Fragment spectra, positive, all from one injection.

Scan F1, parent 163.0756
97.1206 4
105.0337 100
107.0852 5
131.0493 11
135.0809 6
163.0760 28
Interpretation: Neutral losses: CH4O to 131.0493. Ion C10H11O2+, likely [M+H]+ of C10H10O2; structure open. Retention time: 4.9 min.
Ranked candidates for C10H10O2 [M+H]+: 3-methyl-2,4-benzodioxepine, CC1OC=c2ccccc2=CO1, p=0.28 | 1-(7-methoxycyclohepta-1,3,4,6-tetraen-1-yl)ethanone, COC1=CC=C=CC=C1C(C)=O, p=0.13 | Allyl benzoate, C=CCOC(=O)c1ccccc1, p=0.13 | something else, p=0.46

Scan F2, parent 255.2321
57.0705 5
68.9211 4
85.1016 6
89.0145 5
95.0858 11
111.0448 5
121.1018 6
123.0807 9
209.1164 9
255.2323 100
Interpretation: Assigned ions: 123.0807 C8H11O+, 95.0858 C7H11+. Ion C16H31O2+, likely [M+H]+ of C16H30O2; structure open. Retention time: 6.3 min.
Ranked candidates for C16H30O2 [M+H]+: 11Z-Tetradecenyl acetate, CCC=CCCCCCCCCCCOC(C)=O, p=0.44 | 7Z-Tetradecenyl acetate, CCCCCCC=CCCCCCCOC(C)=O, p=0.08 | 9E-Tetradecenyl acetate, CCCCC=CCCCCCCCCOC(C)=O, p=0.07 | something else, p=0.41

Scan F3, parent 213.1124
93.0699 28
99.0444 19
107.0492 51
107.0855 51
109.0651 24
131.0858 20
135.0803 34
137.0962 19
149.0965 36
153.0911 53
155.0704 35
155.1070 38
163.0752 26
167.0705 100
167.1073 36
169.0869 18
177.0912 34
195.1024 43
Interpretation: Neutral losses: H2O to 195.1024, C2H6O to 167.0705, C2H4O2 to 153.0911, CH2O2 + H2O to 149.0965. Composition C11H17O4+; not identified further. A better scan would help confirm this. Retention time: 2.4 min.

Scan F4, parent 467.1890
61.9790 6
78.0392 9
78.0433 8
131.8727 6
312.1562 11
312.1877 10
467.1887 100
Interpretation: Composition C21H32NaO10+; not identified further. Another ion of the same compound would help confirm this. Retention time: 2.4 min.

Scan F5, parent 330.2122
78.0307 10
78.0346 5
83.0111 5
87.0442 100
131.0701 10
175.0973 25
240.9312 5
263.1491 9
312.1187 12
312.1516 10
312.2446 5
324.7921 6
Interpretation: Fragments with one fitting formula: 87.0442 C4H7O2+. Retention time: 2.0 min.

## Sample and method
Species: Homo sapiens
Instrument: Q Exactive
Sample metadata: material: skin swab
Project: Pharm vs Control Skin study
